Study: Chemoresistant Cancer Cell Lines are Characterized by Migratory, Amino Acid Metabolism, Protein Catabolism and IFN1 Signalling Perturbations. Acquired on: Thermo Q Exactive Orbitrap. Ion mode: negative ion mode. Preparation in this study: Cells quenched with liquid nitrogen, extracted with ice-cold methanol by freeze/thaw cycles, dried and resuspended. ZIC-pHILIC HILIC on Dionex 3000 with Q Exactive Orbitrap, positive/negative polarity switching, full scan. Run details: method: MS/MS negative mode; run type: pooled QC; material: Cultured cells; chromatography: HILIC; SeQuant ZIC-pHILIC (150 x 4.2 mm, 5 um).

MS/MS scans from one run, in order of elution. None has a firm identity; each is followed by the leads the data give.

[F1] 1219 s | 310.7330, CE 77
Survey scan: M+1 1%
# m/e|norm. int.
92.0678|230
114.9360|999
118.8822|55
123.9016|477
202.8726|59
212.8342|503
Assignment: Likely inorganic or metal-containing ion. Estimated probability 0.80.

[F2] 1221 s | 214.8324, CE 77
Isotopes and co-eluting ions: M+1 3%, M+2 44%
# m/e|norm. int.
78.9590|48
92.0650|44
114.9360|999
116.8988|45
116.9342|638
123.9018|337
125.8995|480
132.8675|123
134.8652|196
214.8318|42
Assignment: Likely inorganic or metal-containing ion. Estimated probability 0.80.

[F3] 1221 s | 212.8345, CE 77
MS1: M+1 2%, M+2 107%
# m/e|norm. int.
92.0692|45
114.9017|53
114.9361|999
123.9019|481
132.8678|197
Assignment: Likely inorganic or metal-containing ion. Estimated probability 0.80.

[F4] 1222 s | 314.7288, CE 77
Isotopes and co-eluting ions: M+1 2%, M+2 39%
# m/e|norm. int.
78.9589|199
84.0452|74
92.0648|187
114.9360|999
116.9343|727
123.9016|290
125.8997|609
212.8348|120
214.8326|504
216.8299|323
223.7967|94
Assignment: Likely inorganic or metal-containing ion. Estimated probability 0.80.

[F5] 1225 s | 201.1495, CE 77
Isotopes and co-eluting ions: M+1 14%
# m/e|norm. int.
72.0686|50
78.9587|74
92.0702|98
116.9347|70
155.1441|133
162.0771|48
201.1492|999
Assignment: Best ion formula, uncertain: C11H21O3-.

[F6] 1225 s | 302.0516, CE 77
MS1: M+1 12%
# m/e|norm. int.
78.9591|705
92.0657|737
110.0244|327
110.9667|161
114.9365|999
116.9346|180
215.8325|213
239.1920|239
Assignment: Likely inorganic or metal-containing ion. Estimated probability 0.65.

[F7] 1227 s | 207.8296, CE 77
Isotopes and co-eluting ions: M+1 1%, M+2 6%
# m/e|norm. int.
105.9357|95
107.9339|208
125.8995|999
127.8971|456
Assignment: Likely inorganic or metal-containing ion. Estimated probability 0.80.

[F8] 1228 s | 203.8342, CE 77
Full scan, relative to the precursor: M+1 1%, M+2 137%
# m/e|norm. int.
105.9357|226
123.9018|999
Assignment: Likely inorganic or metal-containing ion. Estimated probability 0.80.

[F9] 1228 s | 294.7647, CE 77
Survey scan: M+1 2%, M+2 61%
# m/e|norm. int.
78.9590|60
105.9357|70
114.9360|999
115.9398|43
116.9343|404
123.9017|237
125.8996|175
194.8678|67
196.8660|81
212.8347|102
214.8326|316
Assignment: Likely inorganic or metal-containing ion. Estimated probability 0.80.

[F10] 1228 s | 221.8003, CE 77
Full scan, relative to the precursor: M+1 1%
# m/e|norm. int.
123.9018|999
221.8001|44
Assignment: Likely inorganic or metal-containing ion. Estimated probability 0.80.

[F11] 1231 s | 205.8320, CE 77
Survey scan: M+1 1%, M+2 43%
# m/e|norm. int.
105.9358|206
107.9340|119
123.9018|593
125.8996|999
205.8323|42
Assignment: Likely inorganic or metal-containing ion. Estimated probability 0.80.

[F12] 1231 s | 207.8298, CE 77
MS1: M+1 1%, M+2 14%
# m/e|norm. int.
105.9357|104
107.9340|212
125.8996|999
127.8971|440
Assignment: Likely inorganic or metal-containing ion. Estimated probability 0.80.

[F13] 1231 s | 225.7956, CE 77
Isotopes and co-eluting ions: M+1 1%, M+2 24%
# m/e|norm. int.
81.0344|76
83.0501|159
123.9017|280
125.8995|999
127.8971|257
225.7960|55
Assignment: No annotation.

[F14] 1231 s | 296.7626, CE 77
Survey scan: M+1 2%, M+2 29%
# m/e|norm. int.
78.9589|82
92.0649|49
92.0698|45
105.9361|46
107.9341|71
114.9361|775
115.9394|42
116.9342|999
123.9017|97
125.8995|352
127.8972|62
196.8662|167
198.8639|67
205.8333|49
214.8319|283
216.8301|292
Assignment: Likely inorganic or metal-containing ion. Estimated probability 0.80.

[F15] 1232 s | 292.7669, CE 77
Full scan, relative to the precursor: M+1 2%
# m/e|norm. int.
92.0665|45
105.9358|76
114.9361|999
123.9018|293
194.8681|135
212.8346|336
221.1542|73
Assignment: Likely inorganic or metal-containing ion. Estimated probability 0.80.

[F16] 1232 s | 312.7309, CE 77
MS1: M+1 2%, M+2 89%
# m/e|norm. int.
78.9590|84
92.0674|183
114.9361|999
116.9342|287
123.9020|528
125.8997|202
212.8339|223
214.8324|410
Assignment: Likely inorganic or metal-containing ion. Estimated probability 0.80.

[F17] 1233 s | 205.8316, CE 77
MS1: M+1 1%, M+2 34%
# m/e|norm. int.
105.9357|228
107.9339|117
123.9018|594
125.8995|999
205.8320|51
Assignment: Likely inorganic or metal-containing ion. Estimated probability 0.80.

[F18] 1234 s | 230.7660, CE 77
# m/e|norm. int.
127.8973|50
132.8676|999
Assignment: Likely inorganic or metal-containing ion. Estimated probability 0.80.

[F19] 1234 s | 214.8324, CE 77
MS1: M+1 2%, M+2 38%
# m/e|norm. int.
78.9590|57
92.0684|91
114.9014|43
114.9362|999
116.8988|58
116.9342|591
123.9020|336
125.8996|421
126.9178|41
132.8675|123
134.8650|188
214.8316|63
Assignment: Likely inorganic or metal-containing ion. Estimated probability 0.80.

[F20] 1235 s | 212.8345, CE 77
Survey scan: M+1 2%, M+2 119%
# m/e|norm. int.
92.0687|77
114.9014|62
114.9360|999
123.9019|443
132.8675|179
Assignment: Likely inorganic or metal-containing ion. Estimated probability 0.80.

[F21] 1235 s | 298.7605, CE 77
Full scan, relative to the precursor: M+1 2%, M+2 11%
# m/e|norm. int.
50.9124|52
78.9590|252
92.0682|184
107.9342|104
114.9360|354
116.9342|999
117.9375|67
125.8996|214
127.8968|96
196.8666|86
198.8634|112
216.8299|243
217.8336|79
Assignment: Likely inorganic or metal-containing ion. Estimated probability 0.80.

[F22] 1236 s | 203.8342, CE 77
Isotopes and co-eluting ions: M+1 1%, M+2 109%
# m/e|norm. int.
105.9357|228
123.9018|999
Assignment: Likely inorganic or metal-containing ion. Estimated probability 0.80.
